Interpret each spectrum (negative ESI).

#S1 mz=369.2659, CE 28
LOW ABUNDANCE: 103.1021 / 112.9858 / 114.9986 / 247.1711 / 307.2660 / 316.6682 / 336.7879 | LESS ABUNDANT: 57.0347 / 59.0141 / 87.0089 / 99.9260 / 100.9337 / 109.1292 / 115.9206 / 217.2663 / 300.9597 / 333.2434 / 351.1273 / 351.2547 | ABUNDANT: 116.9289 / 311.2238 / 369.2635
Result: Ion formula probably C21H37O5-. This scan alone may not settle the call. (p = 0.78) The spectrum may be mixed. Observed at 178 s.
Fragment ions: 57.0347 C3H5O-; 59.0141 C2H3O2-; 87.0089 C3H3O3-; 307.2660 C20H35O2- (loss of CH2O3); 311.2238 C18H31O4- (loss of C3H6O); 333.2434 C21H33O3- (loss of 2 H2O); 351.2547 C21H35O4- (loss of H2O); 369.2635 precursor

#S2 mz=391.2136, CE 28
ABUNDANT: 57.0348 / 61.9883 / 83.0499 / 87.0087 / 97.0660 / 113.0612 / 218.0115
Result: Ion formula probably C22H31O6-. (p = 0.74). Observed at 172 s.
Fragment ions: 57.0348 C3H5O-; 83.0499 C5H7O-; 87.0087 C3H3O3-; 97.0660 C6H9O-; 113.0612 C6H9O2-

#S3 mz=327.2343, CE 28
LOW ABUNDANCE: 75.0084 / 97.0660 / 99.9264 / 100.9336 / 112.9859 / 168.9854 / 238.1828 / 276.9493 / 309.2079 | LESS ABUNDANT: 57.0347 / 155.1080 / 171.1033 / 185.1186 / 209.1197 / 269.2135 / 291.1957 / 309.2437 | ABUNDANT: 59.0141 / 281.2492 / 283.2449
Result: Low-mass fragments fit 155.1080 C9H15O2-, 59.0141 C2H3O2-, 57.0347 C3H5O-. No formula scored well. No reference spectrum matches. The spectrum may be mixed. Observed at 174 s.

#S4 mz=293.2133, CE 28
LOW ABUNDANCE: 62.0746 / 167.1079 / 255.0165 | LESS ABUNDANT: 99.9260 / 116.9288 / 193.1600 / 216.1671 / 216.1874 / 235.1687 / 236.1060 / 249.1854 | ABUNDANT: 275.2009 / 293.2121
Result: Ion formula C18H29O3-; adduct and structure open. This scan alone may not settle the call. (p = 0.94). Observed at 179 s.
Fragment ions: 167.1079 C10H15O2-; 193.1600 C13H21O-; 249.1854 C16H25O2- (loss of C2H4O); 275.2009 C18H27O2- (loss of H2O); 293.2121 precursor

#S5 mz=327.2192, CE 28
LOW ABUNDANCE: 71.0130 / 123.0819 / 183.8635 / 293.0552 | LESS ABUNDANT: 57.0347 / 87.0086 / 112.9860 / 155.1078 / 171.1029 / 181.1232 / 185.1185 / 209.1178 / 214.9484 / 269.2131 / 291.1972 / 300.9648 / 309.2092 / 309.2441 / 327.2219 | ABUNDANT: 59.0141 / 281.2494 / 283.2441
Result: Ion formula probably C18H31O5-. This scan alone may not settle the call. (p = 0.79) The spectrum may be mixed. Observed at 174 s.
Fragment ions: 57.0347 C3H5O-; 59.0141 C2H3O2-; 71.0130 C3H3O2-; 87.0086 C3H3O3-; 123.0819 C8H11O-; 155.1078 C9H15O2-; 171.1029 C9H15O3-; 181.1232 C11H17O2-; 185.1185 C10H17O3-; 209.1178 C12H17O3-; 269.2131 C16H29O3- (loss of C2H2O2); 291.1972 C18H27O3- (loss of 2 H2O); 327.2219 precursor

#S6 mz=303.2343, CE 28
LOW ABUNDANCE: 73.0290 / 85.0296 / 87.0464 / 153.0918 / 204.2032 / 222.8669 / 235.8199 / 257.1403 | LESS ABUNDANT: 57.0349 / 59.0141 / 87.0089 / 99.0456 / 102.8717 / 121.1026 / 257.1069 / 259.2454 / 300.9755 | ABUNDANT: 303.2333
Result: Ion formula C20H31O2-; adduct and structure open. This scan alone may not settle the call. The spectrum may be mixed. Observed at 177 s.

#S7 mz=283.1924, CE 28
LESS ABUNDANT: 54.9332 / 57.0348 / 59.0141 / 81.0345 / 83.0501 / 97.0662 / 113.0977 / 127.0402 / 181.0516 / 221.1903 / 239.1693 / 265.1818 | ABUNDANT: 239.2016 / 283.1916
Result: Likely formula C16H28O4 ([M-H]-, ion C16H27O4-). (p = 0.86) The spectrum may be mixed. Observed at 173 s.
Fragment ions: 57.0348 C3H5O-; 59.0141 C2H3O2-; 81.0345 C5H5O-; 83.0501 C5H7O-; 97.0662 C6H9O-; 113.0977 C7H13O-; 127.0402 C6H7O3-; 239.2016 C15H27O2- (loss of CO2); 265.1818 C16H25O3- (loss of H2O); 283.1916 precursor

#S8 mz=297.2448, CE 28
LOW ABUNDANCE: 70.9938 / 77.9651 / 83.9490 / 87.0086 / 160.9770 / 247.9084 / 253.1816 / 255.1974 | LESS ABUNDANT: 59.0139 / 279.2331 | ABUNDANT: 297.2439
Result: Ion formula C18H33O3-; adduct and structure open. This scan alone may not settle the call. (p = 0.95) The spectrum may be mixed. Observed at 178 s.
Fragment ions: 59.0139 C2H3O2-; 87.0086 C3H3O3-; 253.1816 C15H25O3- (loss of C3H8); 255.1974 C15H27O3- (loss of C3H6); 279.2331 C18H31O2- (loss of H2O); 297.2439 precursor

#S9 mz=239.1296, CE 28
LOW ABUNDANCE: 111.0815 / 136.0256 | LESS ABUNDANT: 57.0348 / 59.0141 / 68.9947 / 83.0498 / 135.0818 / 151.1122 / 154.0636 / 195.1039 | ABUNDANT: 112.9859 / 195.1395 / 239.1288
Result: Ion formula probably C13H19O4-. (p = 0.75) The spectrum may be mixed. Observed at 176 s.
Fragment ions: 57.0348 C3H5O-; 59.0141 C2H3O2-; 83.0498 C5H7O-; 111.0815 C7H11O-; 135.0818 C9H11O-; 151.1122 C10H15O- (loss of C3H4O3); 154.0636 C8H10O3-•; 195.1039 C11H15O3- (loss of C2H4O); 195.1395 C12H19O2- (loss of CO2); 239.1288 precursor

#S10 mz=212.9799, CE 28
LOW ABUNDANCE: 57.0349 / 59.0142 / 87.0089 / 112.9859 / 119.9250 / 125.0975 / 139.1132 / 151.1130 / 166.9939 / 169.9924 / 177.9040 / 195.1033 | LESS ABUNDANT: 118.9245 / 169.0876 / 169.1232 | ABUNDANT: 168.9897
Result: [M-H]- of C4HF7O2; probably PFBA, O=C(O)C(F)(F)C(F)(F)C(F)(F)F or a near isomer. Likely class: Alkyl halides. (p = 0.84) The spectrum may be mixed. Observed at 177 s.
Structure candidates for C4HF7O2 [M-H]-, most likely first: PFBA, O=C(O)C(F)(F)C(F)(F)C(F)(F)F, p=0.48; something else, p=0.52
Fragment ions: 168.9897 C3F7- (loss of CO2)

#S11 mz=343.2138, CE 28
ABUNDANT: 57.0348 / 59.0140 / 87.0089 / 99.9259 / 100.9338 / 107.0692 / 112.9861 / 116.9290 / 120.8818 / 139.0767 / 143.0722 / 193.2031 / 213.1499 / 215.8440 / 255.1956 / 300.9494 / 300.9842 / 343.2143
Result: Ion formula probably C18H31O6-. This scan alone may not settle the call. The spectrum may be mixed. Observed at 177 s.

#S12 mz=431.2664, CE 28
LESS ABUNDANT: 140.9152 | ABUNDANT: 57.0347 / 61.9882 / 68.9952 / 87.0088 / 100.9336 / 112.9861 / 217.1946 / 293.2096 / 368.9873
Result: Low-mass fragments fit 87.0088 C3H3O3-, 57.0347 C3H5O-. No formula scored well. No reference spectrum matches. The spectrum may be mixed. Observed at 180 s.

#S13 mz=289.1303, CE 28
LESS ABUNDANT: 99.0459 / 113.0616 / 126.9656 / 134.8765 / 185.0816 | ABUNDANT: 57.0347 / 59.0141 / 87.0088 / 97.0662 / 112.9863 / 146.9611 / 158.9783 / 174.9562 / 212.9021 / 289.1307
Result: Probably not a sample metabolite as such: magnesium adduct ion, MgC12H24NO3Cl-. (p = 0.54). Observed at 175 s.

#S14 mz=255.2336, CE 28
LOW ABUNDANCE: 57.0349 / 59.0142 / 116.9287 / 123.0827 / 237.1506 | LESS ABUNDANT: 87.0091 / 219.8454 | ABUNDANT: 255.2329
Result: Ion formula C16H31O2-; adduct and structure open. The spectrum may be mixed. Observed at 173 s.

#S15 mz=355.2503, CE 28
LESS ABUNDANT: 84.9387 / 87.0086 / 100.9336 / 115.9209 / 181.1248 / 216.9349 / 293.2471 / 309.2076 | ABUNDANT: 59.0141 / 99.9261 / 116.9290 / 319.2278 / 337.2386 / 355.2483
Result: Ion formula probably C20H35O5-. This scan alone may not settle the call. The spectrum may be mixed. Observed at 176 s.

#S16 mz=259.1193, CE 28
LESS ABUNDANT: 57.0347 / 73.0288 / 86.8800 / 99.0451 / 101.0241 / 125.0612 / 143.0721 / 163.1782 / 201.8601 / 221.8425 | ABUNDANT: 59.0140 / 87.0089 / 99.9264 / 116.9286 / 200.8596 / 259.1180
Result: Ion formula C12H19O6-; adduct and structure open. The spectrum may be mixed. Observed at 180 s.

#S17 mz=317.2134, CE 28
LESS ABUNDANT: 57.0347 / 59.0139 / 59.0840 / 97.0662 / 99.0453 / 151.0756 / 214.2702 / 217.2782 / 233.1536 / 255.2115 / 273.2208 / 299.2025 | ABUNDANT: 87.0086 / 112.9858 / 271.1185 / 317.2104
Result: Mass differences fit H2O to 299.2025. Low-mass fragments fit 99.0453 C5H7O2-, 97.0662 C6H9O-, 87.0086 C3H3O3-, 59.0139 C2H3O2-, 57.0347 C3H5O-. No formula scored well. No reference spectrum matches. The spectrum may be mixed. Observed at 175 s.

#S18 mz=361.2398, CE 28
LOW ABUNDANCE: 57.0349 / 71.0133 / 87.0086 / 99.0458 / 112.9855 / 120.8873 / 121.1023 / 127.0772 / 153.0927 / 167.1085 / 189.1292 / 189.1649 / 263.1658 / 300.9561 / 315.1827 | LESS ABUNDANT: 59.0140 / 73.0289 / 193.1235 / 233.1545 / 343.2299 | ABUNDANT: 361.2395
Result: Tentatively the lipid FA 22:5;O2 (C22H34O4, [M-H]-). (p = 0.61). Observed at 177 s.
Fragment ions: 57.0349 C3H5O-; 59.0140 C2H3O2-; 71.0133 C3H3O2-; 73.0289 C3H5O2-; 87.0086 C3H3O3-; 99.0458 C5H7O2-; 121.1023 C9H13-; 127.0772 C7H11O2-; 153.0927 C9H13O2-; 167.1085 C10H15O2-; 189.1292 C13H17O-; 189.1649 C14H21-; 193.1235 C12H17O2-; 233.1545 C15H21O2-; 263.1658 C16H23O3- (loss of C6H10O); 343.2299 C22H31O3- (loss of H2O); 361.2395 precursor

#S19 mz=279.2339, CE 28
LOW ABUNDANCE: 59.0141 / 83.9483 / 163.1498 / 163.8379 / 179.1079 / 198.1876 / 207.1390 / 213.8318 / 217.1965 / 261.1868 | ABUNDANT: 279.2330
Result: Ion formula probably C18H31O2-. This scan alone may not settle the call. Observed at 178 s.

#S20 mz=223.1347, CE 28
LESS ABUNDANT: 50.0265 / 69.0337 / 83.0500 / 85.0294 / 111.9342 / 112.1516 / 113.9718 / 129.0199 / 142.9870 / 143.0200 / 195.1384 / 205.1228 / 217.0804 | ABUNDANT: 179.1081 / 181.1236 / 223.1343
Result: Ion formula probably C13H19O3-. (p = 0.88). Observed at 180 s.
Fragment ions: 69.0337 C4H5O-; 83.0500 C5H7O-; 85.0294 C4H5O2-; 179.1081 C11H15O2- (loss of C2H4O); 181.1236 C11H17O2- (loss of C2H2O); 195.1384 C12H19O2- (loss of CO); 205.1228 C13H17O2- (loss of H2O); 223.1343 precursor

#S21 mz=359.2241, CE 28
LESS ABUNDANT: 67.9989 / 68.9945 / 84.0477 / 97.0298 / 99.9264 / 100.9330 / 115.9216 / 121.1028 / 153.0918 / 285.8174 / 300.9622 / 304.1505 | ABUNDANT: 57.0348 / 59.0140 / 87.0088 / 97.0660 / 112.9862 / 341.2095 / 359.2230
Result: Ion formula probably C22H31O4-. Observed at 180 s.

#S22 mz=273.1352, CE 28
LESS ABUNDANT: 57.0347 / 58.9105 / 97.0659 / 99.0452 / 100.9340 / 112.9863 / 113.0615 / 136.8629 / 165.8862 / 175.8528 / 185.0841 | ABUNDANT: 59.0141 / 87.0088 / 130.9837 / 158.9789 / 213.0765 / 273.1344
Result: Ion formula probably C13H21O6-. (p = 0.51) The spectrum may be mixed. Observed at 178 s.
Fragment ions: 57.0347 C3H5O-; 59.0141 C2H3O2-; 87.0088 C3H3O3-; 97.0659 C6H9O-; 99.0452 C5H7O2-; 113.0615 C6H9O2-; 213.0765 C10H13O5- (loss of C3H8O); 273.1344 precursor

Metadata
Organism or sample type: Mus musculus
MS platform: Thermo Q Exactive HF hybrid Orbitrap
Medium: standard chow diet
Material: liver
Dataset: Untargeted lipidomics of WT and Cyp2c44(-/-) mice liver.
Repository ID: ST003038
